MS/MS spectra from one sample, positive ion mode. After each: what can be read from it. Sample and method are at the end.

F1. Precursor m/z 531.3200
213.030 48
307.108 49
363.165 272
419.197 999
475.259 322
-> Ion formula probably C31H48O5P+. (p = 0.62). Observed at 34.4 min.
Peak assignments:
  m/z 475.259 C27H40O5P+ (loss of C4H8)
  m/z 419.197 C23H32O5P+
  m/z 307.108 C16H20O4P+
  m/z 213.030 C9H10O4P+

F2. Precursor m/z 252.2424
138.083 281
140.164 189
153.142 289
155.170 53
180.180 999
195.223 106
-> Ion formula probably C15H30N3+. A better scan would help confirm this. Some main peaks are unassigned, so the spectrum may be mixed. Observed at 35.2 min.

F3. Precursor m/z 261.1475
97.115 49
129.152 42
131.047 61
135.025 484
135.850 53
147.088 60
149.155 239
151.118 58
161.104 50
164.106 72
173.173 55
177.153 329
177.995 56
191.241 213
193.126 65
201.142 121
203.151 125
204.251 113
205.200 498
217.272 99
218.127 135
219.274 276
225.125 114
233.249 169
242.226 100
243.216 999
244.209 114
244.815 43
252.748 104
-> Composition C16H21O3+; not identified further. A better scan would help confirm this. Some main peaks are unassigned, so the spectrum may be mixed. Observed at 34.4 min.

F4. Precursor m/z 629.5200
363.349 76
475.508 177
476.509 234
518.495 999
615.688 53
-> Reads as inorganic or metal-containing ion. A better scan would help confirm this. (p = 0.75). Observed at 34.9 min.

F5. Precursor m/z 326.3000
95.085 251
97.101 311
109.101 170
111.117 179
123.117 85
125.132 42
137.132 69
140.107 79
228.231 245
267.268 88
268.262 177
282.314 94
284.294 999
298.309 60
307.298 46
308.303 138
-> By mass alone: 123.117 C9H15+, 111.117 C8H15+, 109.101 C8H13+, 97.101 C7H13+, 95.085 C7H11+. No confident formula. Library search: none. Observed at 35.1 min.

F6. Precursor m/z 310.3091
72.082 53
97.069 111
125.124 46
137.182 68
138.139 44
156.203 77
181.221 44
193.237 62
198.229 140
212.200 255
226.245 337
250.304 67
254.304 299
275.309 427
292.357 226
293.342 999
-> Ion formula probably C20H40NO+. Some main peaks are unassigned, so the spectrum may be mixed. Observed at 34.2 min.

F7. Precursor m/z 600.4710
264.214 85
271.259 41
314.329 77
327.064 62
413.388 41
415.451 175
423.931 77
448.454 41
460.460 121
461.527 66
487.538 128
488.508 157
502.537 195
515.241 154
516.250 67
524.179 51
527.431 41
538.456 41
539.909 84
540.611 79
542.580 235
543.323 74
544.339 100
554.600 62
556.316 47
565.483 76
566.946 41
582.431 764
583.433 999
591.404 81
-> Ion formula probably C34H67NO5P+. A better scan would help confirm this. Observed at 34.3 min.

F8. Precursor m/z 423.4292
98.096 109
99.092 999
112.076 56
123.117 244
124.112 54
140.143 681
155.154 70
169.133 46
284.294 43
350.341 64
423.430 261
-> Tentatively N-(2,2,6,6-tetramethylpiperidin-4-yl)octadecanamide, CCCCCCCCCCCCCCCCCC(=O)NC1CC(C)(C)NC(C)(C)C1 or a related isomer (C27H54N2O, [M+H]+). (p = 0.65). Observed at 34.4 min.
Peak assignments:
  m/z 423.430 C27H55N2O+ (precursor)
  m/z 350.341 C23H44NO+ (loss of C4H11N)
  m/z 284.294 C18H38NO+
  m/z 169.133 C9H17N2O+
  m/z 155.154 C9H19N2+
  m/z 140.143 C9H18N+
  m/z 124.112 C8H14N+
  m/z 123.117 C9H15+
  m/z 112.076 C6H10NO+
  m/z 99.092 C5H11N2+
  m/z 98.096 C6H12N+
Chance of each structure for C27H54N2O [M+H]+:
  N-(2,2,6,6-tetramethylpiperidin-4-yl)octadecanamide, CCCCCCCCCCCCCCCCCC(=O)NC1CC(C)(C)NC(C)(C)C1 65%
  something else 35%

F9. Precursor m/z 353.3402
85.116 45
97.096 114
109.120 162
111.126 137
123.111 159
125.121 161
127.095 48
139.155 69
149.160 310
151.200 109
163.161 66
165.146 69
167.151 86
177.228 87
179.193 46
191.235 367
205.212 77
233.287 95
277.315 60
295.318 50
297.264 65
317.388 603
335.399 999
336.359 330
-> Composition C23H45O2+; not identified further. A better scan would help confirm this. Some main peaks are unassigned, so the spectrum may be mixed. Observed at 35.0 min.

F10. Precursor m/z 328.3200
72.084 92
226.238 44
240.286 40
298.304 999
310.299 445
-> Composition C20H42NO2+; not identified further. Some main peaks are unassigned, so the spectrum may be mixed. Observed at 34.8 min.

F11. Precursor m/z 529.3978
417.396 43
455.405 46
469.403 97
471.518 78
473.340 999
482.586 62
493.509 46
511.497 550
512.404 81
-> Composition C32H53N2O4+; not identified further. This ion alone may not settle the call. Observed at 34.3 min.

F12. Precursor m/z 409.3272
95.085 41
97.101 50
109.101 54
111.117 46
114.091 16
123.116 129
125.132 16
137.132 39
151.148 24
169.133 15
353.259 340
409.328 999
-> By mass alone: 151.148 C11H19+, 137.132 C10H17+, 123.116 C9H15+, 111.117 C8H15+, 109.101 C8H13+, 97.101 C7H13+, 95.085 C7H11+. No confident formula. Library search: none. Observed at 35.1 min.

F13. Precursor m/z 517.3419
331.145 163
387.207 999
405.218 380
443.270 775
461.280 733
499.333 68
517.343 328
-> Mass differences fit C4H8 to 461.280. Ranked ion formulas (unconfirmed): C31H50O4P+ 0.46; C33H45N2O3+ 0.17. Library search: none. Observed at 34.4 min.

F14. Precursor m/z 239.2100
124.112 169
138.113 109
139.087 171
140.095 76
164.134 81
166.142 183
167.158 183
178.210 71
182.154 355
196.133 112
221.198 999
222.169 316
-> Composition C14H27N2O+; not identified further. A better scan would help confirm this. Observed at 34.5 min.

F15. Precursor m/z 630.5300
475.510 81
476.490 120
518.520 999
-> Reads as inorganic or metal-containing ion. A better scan would help confirm this. (p = 0.65). Observed at 34.2 min.

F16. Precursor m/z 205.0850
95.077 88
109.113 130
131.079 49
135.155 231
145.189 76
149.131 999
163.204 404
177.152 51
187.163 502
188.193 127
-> Ion formula probably C12H13O3+. A better scan would help confirm this. Some main peaks are unassigned, so the spectrum may be mixed. Observed at 34.3 min.

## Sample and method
Organism: Homo sapiens
Acquired on: LTQ Orbitrap Velos
Preparation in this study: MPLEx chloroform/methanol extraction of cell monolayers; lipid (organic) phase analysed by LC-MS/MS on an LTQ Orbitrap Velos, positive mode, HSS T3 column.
Time: 36 h
Treatment: mock infection
Material: primary human airway epithelial cells
Method: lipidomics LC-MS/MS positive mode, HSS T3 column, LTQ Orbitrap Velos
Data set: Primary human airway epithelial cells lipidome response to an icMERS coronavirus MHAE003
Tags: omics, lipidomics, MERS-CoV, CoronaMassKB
